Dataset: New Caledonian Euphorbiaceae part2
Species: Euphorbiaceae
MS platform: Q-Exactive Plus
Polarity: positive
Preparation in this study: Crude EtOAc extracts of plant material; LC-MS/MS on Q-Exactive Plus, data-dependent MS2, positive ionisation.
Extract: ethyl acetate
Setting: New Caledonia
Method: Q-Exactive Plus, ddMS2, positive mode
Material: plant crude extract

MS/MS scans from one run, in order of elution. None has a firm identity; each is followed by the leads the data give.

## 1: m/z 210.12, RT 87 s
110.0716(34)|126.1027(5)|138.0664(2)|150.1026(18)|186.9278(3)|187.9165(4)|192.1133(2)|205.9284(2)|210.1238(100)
Small ions: 126.1027 C6H12N3+.

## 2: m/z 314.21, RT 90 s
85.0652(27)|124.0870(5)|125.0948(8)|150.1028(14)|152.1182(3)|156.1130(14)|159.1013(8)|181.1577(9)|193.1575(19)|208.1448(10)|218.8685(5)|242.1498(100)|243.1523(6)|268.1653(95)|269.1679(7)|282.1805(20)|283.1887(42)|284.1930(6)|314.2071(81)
Small ions: 150.1028 C8H12N3+, 124.0870 C6H10N3+, 85.0652 C5H9O+.

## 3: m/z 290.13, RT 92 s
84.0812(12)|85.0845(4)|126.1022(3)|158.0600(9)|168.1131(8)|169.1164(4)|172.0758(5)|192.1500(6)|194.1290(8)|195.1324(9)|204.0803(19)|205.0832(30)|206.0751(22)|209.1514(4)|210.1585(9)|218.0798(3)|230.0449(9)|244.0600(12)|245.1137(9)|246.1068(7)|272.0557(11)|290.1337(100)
Small ions: 168.1131 C8H14N3O+, 126.1022 C6H12N3+, 84.0812 C5H10N+. Often a marker: 84.0812 (lysine or pipecolate immonium); isomers are possible.

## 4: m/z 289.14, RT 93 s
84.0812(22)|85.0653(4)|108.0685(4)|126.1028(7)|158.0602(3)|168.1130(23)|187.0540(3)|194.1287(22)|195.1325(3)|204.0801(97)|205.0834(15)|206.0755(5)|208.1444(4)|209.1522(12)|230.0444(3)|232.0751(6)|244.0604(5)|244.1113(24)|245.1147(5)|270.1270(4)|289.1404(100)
Small ions: 168.1130 C8H14N3O+, 126.1028 C6H12N3+, 84.0812 C5H10N+. Often a marker: 84.0812 (lysine or pipecolate immonium); isomers are possible.

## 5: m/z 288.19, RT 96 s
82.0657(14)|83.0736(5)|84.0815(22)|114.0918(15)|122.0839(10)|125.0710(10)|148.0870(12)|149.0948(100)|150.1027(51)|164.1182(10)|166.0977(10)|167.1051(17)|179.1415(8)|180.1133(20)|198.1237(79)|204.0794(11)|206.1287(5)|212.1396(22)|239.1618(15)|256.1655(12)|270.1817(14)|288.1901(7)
Small ions: 125.0710 C6H9N2O+, 84.0815 C5H10N+, 82.0657 C5H8N+. Often a marker: 84.0815 (lysine or pipecolate immonium); isomers are possible.

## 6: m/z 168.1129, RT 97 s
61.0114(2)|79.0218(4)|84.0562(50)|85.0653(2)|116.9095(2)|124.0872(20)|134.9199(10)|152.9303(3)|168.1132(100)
Small ions: 124.0872 C6H10N3+.

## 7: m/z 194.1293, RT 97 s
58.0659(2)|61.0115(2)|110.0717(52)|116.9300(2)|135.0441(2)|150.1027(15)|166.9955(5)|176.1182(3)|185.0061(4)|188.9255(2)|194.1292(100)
Small ions: 150.1027 C8H12N3+, 110.0717 C5H8N3+. Often a marker: 110.0717 (histidine immonium); isomers are possible.

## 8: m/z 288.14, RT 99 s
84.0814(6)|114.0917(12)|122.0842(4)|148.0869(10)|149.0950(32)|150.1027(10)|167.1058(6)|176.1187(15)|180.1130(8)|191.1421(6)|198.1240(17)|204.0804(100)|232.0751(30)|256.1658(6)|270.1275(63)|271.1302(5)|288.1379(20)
Small ions: 114.0917 C6H12NO+, 84.0814 C5H10N+.

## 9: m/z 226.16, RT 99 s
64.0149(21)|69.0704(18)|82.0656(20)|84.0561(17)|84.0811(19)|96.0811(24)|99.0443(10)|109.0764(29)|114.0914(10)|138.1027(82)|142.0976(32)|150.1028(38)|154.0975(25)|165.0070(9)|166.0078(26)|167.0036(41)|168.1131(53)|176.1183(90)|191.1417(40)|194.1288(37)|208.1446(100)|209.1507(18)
Small ions: 96.0811 C6H10N+, 82.0656 C5H8N+, 69.0704 C5H9+.

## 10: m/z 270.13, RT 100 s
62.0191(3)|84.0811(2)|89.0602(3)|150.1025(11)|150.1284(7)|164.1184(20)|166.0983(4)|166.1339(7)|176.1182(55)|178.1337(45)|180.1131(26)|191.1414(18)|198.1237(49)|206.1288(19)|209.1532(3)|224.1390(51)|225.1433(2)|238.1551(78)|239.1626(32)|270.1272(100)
Unknown.

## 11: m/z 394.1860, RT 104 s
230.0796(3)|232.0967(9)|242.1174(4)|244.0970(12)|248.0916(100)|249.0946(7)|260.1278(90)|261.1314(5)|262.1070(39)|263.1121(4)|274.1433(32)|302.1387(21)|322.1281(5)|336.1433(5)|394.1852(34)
No annotation.

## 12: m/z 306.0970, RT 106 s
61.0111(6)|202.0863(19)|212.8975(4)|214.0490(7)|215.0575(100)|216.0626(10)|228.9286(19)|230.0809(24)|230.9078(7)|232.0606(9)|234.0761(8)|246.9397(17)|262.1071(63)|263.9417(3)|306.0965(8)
Unassigned.

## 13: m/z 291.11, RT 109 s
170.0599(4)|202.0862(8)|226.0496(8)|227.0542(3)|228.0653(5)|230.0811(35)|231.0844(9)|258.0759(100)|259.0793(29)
No confident match or formula.

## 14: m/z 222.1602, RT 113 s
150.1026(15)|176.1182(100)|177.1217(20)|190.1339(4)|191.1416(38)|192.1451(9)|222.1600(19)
Small ions: 150.1026 C8H12N3+.

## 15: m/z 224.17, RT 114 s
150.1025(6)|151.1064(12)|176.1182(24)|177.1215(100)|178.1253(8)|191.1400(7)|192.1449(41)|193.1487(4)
No confident match or formula.

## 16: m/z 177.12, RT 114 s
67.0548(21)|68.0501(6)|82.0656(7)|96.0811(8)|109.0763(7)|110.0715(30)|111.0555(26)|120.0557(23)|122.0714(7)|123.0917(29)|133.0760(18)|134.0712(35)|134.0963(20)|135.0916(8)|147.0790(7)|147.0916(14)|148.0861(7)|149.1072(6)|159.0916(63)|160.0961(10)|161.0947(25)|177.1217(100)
No annotation.

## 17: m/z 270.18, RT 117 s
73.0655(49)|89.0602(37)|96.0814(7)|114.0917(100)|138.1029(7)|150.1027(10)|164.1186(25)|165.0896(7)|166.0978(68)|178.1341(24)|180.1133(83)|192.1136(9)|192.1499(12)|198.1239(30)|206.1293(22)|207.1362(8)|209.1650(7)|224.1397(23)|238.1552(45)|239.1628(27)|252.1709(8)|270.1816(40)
Small ions: 166.0978 C8H12N3O+, 164.1186 C9H14N3+, 150.1027 C8H12N3+, 138.1029 C7H12N3+, 114.0917 C6H12NO+, 96.0814 C6H10N+, 89.0602 C4H9O2+, 73.0655 C4H9O+. Often a marker: 89.0602 (polyethylene glycol unit); isomers are possible.

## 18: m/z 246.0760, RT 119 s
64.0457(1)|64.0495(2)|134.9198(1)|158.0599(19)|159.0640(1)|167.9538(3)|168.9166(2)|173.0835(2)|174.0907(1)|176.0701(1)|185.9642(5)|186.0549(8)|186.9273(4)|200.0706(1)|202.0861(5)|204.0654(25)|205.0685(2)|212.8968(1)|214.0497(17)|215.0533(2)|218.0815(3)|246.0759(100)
Unassigned.

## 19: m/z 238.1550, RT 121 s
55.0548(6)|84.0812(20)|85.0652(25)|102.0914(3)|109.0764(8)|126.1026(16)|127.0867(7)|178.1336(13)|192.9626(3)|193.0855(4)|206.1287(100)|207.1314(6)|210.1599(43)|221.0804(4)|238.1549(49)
Small ions: 127.0867 C6H11N2O+, 126.1026 C6H12N3+, 109.0764 C6H9N2+, 85.0652 C5H9O+, 84.0812 C5H10N+, 55.0548 C4H7+. Often a marker: 84.0812 (lysine or pipecolate immonium); isomers are possible.

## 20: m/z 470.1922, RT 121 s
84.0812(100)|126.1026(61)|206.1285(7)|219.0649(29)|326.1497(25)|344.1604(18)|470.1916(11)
Small ions: 126.1026 C6H12N3+, 84.0812 C5H10N+. Often a marker: 84.0812 (lysine or pipecolate immonium); isomers are possible.

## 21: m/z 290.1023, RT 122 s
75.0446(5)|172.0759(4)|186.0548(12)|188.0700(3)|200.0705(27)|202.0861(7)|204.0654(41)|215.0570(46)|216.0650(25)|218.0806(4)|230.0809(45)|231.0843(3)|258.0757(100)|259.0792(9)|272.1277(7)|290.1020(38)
Small ions: 75.0446 C3H7O2+.

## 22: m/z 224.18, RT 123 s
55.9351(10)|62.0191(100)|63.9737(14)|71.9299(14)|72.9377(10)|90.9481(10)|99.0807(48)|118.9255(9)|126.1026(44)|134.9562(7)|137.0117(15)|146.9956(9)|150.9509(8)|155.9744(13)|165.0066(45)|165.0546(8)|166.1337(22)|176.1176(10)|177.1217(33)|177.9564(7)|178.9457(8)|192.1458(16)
No annotation.
